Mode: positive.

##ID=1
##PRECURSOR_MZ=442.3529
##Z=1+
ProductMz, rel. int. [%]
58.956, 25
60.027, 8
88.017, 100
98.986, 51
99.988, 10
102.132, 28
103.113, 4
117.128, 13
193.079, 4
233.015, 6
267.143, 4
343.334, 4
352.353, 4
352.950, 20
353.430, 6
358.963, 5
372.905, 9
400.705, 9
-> Best ion formula, uncertain: C25H48NO5+. Observed at 3110 s.

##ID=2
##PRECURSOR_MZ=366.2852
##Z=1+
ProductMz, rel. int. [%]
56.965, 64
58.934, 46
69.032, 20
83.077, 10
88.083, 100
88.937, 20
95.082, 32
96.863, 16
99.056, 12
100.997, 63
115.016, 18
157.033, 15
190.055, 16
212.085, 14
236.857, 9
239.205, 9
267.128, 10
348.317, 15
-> Best ion formula, uncertain: C18H40NO6+. A better scan would help confirm this. Some main peaks are unassigned, so the spectrum may be mixed. Observed at 3110 s.

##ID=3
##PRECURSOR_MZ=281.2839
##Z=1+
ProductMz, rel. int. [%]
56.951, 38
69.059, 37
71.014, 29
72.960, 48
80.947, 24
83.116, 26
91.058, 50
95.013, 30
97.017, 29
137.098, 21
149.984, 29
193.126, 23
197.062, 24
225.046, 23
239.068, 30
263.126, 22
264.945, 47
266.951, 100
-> No confident match or formula. Observed at 3111 s.

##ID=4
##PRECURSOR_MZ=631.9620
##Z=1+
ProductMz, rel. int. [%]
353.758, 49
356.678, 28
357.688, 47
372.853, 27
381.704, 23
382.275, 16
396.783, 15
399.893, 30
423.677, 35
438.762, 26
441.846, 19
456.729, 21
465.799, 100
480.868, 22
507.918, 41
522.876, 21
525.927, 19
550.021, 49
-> Reads as inorganic or metal-containing ion. Observed at 3111 s.

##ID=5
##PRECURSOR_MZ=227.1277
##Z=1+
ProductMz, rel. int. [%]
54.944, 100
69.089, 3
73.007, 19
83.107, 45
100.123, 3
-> Ion formula C12H19O4+; adduct and structure open. A better scan would help confirm this. Some main peaks are unassigned, so the spectrum may be mixed. Observed at 3111 s.

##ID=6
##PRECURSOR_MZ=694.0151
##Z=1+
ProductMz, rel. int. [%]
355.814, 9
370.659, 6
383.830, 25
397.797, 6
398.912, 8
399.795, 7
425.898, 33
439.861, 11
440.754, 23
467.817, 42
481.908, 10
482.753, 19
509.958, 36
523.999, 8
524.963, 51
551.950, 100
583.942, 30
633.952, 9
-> Reads as inorganic or metal-containing ion. Observed at 3111 s.

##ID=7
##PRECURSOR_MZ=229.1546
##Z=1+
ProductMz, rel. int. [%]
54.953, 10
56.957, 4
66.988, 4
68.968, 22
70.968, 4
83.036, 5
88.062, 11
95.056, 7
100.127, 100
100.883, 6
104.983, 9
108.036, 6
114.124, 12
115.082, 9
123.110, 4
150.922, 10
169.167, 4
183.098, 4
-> Best ion formula, uncertain: C11H21N2O3+. A better scan would help confirm this. Some main peaks are unassigned, so the spectrum may be mixed. Observed at 3111 s.

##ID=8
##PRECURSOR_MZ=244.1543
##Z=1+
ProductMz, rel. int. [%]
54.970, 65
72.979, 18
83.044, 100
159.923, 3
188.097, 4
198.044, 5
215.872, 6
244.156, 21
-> Ion formula C12H22NO4+; adduct and structure open. A better scan would help confirm this. Some main peaks are unassigned, so the spectrum may be mixed. Observed at 3111 s.

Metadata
Sample origin: Homo sapiens
Mass spectrometer: Orbitrap Eclipse
Study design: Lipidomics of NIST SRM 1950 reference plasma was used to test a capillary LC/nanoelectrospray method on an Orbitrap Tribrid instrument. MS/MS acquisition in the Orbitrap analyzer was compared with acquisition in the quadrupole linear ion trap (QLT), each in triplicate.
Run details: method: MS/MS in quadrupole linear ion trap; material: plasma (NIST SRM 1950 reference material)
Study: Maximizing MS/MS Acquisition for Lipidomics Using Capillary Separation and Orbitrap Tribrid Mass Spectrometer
